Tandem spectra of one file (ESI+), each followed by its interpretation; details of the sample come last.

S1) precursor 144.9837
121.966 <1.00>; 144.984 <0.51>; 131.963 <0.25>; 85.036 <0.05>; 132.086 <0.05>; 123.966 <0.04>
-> Tentative composition C5H2N2NaS+. This scan alone may not settle the call. Some main peaks are unassigned, so the spectrum may be mixed. tR 609 s.

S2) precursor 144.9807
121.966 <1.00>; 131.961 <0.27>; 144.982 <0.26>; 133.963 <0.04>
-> Likely inorganic or metal-containing ion. tR 610 s.

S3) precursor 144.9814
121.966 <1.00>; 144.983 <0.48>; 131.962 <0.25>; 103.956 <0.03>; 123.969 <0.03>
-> Likely inorganic or metal-containing ion. tR 611 s.

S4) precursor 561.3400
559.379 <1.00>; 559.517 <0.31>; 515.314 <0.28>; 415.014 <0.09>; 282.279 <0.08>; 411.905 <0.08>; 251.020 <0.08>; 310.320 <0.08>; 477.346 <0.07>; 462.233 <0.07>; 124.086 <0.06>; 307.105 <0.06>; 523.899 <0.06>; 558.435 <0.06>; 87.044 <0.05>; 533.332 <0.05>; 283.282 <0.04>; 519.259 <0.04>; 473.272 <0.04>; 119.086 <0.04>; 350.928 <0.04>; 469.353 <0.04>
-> Low-mass fragments fit 124.086 C6H10N3+, 87.044 C4H7O2+. Formula: undetermined. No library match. tR 612 s.

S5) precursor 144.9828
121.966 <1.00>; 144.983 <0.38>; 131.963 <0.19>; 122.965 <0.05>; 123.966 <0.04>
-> Likely inorganic or metal-containing ion. tR 613 s.

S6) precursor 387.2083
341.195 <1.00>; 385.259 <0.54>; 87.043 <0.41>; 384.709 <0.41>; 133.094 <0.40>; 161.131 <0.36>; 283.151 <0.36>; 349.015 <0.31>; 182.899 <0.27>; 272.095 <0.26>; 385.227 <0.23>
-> Low-mass fragments fit 161.131 C12H17+, 87.043 C4H7O2+. Formula: undetermined. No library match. tR 618 s.

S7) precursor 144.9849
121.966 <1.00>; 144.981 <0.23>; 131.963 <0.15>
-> Likely chromium adduct ion: CrC2H7NO3+. tR 619 s.

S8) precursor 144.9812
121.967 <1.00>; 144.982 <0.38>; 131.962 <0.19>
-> Likely inorganic or metal-containing ion. tR 620 s.

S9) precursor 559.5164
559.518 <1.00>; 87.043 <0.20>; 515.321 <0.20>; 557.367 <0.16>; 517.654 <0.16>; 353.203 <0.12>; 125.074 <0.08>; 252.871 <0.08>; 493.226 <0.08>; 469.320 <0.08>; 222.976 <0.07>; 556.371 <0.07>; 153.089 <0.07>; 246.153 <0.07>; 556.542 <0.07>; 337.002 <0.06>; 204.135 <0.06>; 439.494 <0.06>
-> The ion is C34H68N2NaO2+. This ion alone may not settle the call. tR 622 s.

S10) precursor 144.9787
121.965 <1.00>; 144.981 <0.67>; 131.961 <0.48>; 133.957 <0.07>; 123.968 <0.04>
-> Likely inorganic or metal-containing ion. This scan alone may not settle the call. tR 622 s.

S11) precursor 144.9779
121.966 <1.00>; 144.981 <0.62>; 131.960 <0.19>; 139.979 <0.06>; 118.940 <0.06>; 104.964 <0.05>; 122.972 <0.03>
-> Likely inorganic or metal-containing ion. tR 622 s.

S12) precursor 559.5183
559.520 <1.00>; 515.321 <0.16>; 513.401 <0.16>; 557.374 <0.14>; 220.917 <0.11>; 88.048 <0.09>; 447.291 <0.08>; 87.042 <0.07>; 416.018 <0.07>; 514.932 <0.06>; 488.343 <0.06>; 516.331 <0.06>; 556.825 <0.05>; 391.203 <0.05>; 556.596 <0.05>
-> Tentative composition C34H68N2NaO2+. This ion alone may not settle the call. tR 623 s.

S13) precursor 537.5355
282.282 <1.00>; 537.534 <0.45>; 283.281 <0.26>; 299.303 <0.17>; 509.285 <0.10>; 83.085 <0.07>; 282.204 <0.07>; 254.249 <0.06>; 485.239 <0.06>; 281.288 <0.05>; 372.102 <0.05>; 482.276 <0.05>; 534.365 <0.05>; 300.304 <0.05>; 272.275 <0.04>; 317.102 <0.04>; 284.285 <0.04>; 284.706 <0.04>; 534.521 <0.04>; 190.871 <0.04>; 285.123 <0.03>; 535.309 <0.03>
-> The ion is C34H69N2O2+. This scan alone may not settle the call. tR 624 s.

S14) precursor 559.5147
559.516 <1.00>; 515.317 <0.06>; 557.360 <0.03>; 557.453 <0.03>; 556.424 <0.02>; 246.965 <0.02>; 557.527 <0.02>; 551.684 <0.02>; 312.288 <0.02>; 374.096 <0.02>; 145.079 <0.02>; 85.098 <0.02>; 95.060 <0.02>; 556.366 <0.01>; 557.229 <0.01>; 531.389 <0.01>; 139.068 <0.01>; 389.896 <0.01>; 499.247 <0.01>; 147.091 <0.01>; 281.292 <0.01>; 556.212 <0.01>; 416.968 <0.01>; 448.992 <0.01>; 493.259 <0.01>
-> Tentative composition C34H68N2NaO2+. This ion alone may not settle the call. tR 625 s.

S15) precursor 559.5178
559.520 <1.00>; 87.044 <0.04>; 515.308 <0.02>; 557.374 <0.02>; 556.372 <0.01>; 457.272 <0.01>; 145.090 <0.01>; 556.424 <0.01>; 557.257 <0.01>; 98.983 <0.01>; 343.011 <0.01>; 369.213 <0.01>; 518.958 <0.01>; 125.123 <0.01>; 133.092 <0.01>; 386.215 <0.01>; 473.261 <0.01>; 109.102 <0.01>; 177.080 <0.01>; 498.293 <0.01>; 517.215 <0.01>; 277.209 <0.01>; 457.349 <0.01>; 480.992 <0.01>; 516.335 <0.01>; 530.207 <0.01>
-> Tentative composition C34H68N2NaO2+. This ion alone may not settle the call. tR 626 s.

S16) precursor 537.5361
282.280 <1.00> [C18H36NO+]; 537.538 <0.38> [C34H69N2O2+ (precursor)]; 283.282 <0.23>; 299.305 <0.17> [C18H39N2O+]; 281.296 <0.17> [C18H37N2+]
-> Likely formula C34H68N2O2 ([M+H]+, ion C34H69N2O2+). This scan alone may not settle the call. tR 626 s.
Structure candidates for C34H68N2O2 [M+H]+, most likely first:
- N-[2-(hexadecanoylamino)ethyl]hexadecanamide, CCCCCCCCCCCCCCCC(=O)NCCNC(=O)CCCCCCCCCCCCCCC (45%)
- something else (55%)

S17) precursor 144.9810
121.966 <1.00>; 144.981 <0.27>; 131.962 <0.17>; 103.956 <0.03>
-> Likely inorganic or metal-containing ion. tR 626 s.

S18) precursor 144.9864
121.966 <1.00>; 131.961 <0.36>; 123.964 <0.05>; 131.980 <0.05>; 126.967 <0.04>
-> Likely inorganic or metal-containing ion. tR 629 s.

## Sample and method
Sample origin: Homo sapiens
Mass spectrometer: maXis
Study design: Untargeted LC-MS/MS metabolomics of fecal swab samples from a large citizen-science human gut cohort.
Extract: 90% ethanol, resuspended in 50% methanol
Material: feces
Clinical group: unhealthy (not otherwise specified)
Title: AmericanGut3K dataset
Repository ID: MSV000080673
